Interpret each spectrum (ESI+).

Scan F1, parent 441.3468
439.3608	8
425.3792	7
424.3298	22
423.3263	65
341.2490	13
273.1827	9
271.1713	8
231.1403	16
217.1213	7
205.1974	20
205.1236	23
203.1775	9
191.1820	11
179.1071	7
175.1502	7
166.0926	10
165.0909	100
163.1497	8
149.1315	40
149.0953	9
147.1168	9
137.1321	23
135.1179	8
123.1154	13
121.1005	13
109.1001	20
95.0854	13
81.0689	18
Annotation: No annotation. Elutes at 765 s.

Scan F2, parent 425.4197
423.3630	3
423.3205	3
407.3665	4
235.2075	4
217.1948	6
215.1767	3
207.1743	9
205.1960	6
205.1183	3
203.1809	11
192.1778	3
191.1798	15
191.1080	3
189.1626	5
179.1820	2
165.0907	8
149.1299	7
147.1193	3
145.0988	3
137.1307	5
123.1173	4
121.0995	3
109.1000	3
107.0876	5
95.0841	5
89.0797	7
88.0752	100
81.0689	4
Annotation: Tentative formulas, best first: C25H53N4O+ 0.17. Fragments with one fitting formula: 88.0752 C4H10NO+. Elutes at 773 s.

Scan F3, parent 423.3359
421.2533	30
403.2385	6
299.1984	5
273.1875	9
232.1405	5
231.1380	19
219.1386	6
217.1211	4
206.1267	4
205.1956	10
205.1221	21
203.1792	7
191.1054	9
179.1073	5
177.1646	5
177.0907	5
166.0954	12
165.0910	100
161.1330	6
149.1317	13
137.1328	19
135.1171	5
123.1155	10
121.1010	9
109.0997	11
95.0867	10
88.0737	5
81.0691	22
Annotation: Fragments with one fitting formula: 95.0867 C7H11+. Elutes at 781 s.

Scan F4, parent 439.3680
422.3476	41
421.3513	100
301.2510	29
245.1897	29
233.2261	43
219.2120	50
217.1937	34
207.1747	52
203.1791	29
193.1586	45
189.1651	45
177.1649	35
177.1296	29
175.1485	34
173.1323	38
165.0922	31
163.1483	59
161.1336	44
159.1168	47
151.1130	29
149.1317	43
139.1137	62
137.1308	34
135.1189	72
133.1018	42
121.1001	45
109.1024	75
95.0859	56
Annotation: Fragments with one fitting formula: 151.1130 C10H15O+, 109.1024 C8H13+, 95.0859 C7H11+. Elutes at 782 s.

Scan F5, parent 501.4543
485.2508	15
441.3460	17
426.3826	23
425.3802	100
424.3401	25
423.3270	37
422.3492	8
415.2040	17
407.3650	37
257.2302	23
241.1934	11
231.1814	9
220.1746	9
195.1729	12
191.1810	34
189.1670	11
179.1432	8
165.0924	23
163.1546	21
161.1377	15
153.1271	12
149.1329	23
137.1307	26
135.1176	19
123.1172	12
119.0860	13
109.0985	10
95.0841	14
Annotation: No annotation. Elutes at 789 s.

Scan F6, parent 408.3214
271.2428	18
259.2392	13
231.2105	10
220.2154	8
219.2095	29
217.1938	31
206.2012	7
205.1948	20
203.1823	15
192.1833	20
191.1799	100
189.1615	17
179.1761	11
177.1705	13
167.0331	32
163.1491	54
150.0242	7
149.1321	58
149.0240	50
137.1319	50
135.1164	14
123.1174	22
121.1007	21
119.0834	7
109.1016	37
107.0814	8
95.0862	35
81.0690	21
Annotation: Tentative formulas, best first: C23H42N3O3+ 0.47. Fragments with one fitting formula: 109.1016 C8H13+, 95.0862 C7H11+. Elutes at 805 s.

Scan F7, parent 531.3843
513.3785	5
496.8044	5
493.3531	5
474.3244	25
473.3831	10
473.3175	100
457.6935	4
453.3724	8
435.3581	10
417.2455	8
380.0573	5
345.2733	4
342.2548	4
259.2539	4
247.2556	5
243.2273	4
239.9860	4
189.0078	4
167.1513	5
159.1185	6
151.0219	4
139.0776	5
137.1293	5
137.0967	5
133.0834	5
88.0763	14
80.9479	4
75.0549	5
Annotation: Fragments with one fitting formula: 88.0763 C4H10NO+, 75.0549 C2H7N2O+. Elutes at 816 s.

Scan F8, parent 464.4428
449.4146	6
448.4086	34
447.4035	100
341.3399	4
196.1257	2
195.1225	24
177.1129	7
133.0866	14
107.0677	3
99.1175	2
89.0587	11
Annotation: Best ion formula, uncertain: C30H56NO2+. What was isolated is the M+2 isotope of that ion. Elutes at 823 s.

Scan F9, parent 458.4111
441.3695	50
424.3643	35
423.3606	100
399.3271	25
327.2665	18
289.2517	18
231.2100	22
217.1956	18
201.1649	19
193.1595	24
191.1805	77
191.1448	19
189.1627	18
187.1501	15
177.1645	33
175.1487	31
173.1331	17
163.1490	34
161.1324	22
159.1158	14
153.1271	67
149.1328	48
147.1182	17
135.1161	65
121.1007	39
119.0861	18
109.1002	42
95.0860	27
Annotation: Tentative formulas, best first: C29H52N3O+ 0.34. Fragments with one fitting formula: 95.0860 C7H11+. Elutes at 830 s.

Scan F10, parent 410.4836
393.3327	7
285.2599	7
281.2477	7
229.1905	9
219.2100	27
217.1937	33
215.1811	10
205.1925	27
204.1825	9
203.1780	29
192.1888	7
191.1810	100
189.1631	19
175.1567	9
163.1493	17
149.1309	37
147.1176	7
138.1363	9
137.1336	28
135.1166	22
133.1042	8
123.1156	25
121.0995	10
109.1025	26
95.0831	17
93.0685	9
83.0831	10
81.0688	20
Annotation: Fragments with one fitting formula: 109.1025 C8H13+. Elutes at 839 s.

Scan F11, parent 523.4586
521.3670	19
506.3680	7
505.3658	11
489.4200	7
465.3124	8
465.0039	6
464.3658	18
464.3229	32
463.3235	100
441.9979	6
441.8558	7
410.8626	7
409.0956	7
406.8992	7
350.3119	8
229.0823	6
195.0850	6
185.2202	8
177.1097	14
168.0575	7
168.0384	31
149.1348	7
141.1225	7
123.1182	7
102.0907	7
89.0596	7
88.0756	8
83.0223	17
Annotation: Fragments with one fitting formula: 89.0596 C4H9O2+, 88.0756 C4H10NO+, 83.0223 C3H3N2O+. Elutes at 847 s.

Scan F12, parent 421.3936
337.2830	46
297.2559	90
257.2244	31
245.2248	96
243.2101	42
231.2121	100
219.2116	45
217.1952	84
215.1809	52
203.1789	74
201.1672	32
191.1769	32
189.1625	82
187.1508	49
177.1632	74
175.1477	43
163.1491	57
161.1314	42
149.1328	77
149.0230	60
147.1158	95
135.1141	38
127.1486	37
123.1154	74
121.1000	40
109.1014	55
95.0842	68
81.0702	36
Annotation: Fragments with one fitting formula: 127.1486 C9H19+, 109.1014 C8H13+, 81.0702 C6H9+. Elutes at 868 s.

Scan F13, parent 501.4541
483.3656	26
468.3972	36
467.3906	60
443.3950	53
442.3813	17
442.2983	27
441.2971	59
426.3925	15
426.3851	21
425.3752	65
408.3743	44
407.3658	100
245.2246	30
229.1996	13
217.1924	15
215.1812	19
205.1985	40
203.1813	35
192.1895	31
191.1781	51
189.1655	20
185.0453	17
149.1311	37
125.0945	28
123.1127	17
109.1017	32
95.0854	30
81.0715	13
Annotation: Neutral losses: C3H9N to 442.3813. Fragments with one fitting formula: 109.1017 C8H13+, 81.0715 C6H9+. Elutes at 871 s.

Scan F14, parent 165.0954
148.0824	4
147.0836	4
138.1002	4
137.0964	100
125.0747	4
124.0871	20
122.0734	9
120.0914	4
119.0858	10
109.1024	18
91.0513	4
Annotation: No annotation. Elutes at 879 s.

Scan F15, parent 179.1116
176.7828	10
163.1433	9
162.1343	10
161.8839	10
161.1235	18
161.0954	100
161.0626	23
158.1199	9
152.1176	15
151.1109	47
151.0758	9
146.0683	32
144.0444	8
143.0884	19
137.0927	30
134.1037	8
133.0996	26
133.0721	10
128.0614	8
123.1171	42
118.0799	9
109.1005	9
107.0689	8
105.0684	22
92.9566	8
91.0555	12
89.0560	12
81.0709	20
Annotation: Not annotated. Elutes at 884 s.

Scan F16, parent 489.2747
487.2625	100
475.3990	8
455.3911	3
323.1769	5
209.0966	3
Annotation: Tentative formulas, best first: C28H42O5P+ 0.08. Elutes at 884 s.

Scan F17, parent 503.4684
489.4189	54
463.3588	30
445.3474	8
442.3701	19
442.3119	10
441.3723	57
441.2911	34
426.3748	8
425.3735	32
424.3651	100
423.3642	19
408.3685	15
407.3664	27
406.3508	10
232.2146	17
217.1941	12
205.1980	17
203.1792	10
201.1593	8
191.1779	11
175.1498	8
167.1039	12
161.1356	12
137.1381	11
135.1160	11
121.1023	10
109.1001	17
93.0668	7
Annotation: Not annotated. Elutes at 888 s.

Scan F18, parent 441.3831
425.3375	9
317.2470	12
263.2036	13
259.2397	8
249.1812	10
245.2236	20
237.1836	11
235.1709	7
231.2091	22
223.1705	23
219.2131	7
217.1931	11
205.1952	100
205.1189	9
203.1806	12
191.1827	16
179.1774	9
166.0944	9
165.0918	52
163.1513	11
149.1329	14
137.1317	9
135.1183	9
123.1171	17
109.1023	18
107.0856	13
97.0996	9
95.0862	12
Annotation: Fragments with one fitting formula: 109.1023 C8H13+, 97.0996 C7H13+, 95.0862 C7H11+. Elutes at 896 s.

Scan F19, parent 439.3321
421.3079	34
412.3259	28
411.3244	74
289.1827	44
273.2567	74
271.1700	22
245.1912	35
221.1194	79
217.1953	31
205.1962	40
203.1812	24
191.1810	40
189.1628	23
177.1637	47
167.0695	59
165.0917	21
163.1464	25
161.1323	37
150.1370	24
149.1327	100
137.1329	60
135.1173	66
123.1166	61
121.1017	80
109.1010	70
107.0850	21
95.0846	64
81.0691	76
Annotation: Tentative formulas, best first: C28H43N2O2+ 0.37. Elutes at 913 s.

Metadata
Source: Euphorbia globosa
Mass spectrometer: Maxis II q-TOF
Preparation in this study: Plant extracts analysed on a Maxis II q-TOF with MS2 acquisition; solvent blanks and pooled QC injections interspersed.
Data set: Various plant parts
Accession: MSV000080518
